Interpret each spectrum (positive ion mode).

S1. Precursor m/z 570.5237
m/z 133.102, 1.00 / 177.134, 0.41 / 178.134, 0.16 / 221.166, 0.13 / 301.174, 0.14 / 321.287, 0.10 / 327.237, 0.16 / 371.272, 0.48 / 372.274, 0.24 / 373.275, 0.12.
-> Ion formula probably C38H68NO2+. Much of the strong signal is not assigned to this ion. It comes off at 492 s.

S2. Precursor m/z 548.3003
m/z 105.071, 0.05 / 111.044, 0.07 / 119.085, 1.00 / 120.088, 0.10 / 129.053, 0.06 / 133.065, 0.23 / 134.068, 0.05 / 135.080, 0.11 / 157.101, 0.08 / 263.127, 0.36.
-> Small ions: 157.101 C12H13+, 119.085 C9H11+, 111.044 C6H7O2+, 105.071 C8H9+. It comes off at 594 s.

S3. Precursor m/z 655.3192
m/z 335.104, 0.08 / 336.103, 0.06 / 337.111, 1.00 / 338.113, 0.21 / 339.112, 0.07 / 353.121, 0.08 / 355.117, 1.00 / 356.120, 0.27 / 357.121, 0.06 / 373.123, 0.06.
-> Formula candidates: C35H47N2O10+, score 0.11; C33H48N2NaO10+, score 0.09. It comes off at 460 s.

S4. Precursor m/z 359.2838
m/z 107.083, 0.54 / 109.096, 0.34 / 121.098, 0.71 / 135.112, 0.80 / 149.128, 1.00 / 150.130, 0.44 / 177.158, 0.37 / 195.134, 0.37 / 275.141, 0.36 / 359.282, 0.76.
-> No annotation. It comes off at 431 s.

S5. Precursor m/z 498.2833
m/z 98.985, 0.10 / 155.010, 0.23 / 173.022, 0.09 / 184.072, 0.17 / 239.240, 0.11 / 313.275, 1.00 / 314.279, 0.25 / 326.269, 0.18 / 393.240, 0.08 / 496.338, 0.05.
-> Ion formula C22H45NO9P+; adduct and structure open. It comes off at 399 s.

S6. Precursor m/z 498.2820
m/z 104.106, 0.13 = C5H14NO+ / 125.000, 0.09 = C2H6O4P+ / 155.011, 0.27 / 173.020, 0.09 = C3H10O6P+ / 184.073, 0.91 = C5H15NO4P+ / 239.238, 0.11 / 313.273, 1.00 = C19H37O3+ / 314.276, 0.26 / 326.269, 0.16 = C19H36NO3+ / 496.341, 0.11.
-> A weak lead: LPS 16:0, C22H44NO9P, [M+H]+. Estimated probability 0.67. It comes off at 389 s.

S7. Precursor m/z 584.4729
m/z 133.085, 1.00 = C6H13O3+ / 177.111, 0.64 = C8H17O4+ / 221.135, 0.17 / 265.164, 0.12 = C12H25O6+ / 283.175, 0.22 = C12H27O7+ / 301.144, 0.19 / 327.202, 0.14 = C14H31O8+ / 336.185, 0.12 / 371.230, 0.53 / 372.232, 0.14.
-> Tentatively CCCCCCCCCCCCCCOCCOCCOCCOCCOCCOCCOCCOCCO or a related isomer (C30H62O9, [M+NH4]+). Class: Organooxygen compounds. Estimated probability 0.68. It comes off at 538 s.
Possible structures for C30H62O9 [M+NH4]+ (probability): CCCCCCCCCCCCCCOCCOCCOCCOCCOCCOCCOCCOCCO 68%; none of these 32%

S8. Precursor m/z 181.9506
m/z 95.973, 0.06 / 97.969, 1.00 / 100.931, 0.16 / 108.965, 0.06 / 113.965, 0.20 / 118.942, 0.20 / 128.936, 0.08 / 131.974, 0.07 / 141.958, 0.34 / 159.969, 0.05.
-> Reads as inorganic or metal-containing ion. Estimated probability 0.80. It comes off at 1007 s.

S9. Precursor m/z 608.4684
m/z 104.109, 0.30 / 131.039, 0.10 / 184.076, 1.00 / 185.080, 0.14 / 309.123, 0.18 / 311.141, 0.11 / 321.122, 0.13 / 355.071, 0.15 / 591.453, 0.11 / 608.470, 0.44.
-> Ion formula probably C32H67NO7P+. This scan alone may not settle the call. It comes off at 707 s.

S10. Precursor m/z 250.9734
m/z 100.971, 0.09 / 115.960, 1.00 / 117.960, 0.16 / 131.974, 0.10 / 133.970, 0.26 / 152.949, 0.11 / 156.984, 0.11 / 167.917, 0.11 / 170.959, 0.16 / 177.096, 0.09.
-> Unknown. It comes off at 1012 s.

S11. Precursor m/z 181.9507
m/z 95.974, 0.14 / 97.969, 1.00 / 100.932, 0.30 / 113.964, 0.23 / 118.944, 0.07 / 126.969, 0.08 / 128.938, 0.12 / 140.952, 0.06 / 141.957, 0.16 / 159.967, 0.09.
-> Reads as inorganic or metal-containing ion. Estimated probability 0.80. It comes off at 1010 s.

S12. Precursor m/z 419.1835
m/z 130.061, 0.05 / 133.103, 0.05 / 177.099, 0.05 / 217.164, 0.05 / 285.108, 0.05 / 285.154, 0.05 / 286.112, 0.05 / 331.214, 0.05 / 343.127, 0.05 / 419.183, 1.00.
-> Ion formula probably C24H28NaO5+. Another ion of the same compound would help confirm this. It comes off at 418 s.

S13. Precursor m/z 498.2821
m/z 98.983, 0.12 = H4O4P+ / 104.107, 0.17 = C5H14NO+ / 124.999, 0.07 = C2H6O4P+ / 155.011, 0.12 / 173.021, 0.10 = C3H10O6P+ / 184.074, 1.00 / 313.274, 0.90 = C19H37O3+ / 314.276, 0.20 / 326.268, 0.10 = C19H36NO3+ / 496.337, 0.07.
-> A weak lead: LPS 16:0, C22H44NO9P, [M+H]+. Estimated probability 0.67. It comes off at 387 s.

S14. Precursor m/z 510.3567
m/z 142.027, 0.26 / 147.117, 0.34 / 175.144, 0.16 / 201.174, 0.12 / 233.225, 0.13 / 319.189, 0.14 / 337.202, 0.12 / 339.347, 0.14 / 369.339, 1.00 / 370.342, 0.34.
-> Precursor loses C2H8NO4P to 369.339. Small ions: 147.117 C11H15+. It comes off at 510 s.

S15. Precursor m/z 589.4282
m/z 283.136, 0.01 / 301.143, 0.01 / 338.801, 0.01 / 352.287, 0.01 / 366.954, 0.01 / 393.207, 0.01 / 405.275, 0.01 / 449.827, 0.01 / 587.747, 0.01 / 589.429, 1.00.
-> Ion formula probably C30H62NaO9+. Another ion of the same compound would help confirm this. It comes off at 538 s.

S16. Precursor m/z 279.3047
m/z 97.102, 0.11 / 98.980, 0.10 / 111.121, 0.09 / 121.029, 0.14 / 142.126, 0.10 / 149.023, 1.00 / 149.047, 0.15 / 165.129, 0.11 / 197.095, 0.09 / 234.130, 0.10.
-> Small ions: 97.102 C7H13+. It comes off at 563 s.

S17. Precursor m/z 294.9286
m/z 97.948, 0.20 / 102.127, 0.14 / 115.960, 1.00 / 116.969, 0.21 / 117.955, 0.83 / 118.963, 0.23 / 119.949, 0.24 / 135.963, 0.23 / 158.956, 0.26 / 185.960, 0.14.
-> No annotation. It comes off at 934 s.

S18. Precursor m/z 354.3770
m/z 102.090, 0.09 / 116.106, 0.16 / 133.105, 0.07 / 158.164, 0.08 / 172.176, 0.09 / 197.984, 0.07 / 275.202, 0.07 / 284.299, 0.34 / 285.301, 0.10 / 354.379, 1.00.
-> Not annotated. It comes off at 759 s.

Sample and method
Source: Homo sapiens
MS platform: maXis
Preparation in this study: C18 reversed-phase LC-MS/MS, positive polarity, maXis instrument.
Run details: material: stool; clinical group: inflammatory bowel disease; method: C18 LC-MS/MS, positive mode, maXis
Project: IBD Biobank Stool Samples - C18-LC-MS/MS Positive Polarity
Tags: Human, IBD, Stool
Repository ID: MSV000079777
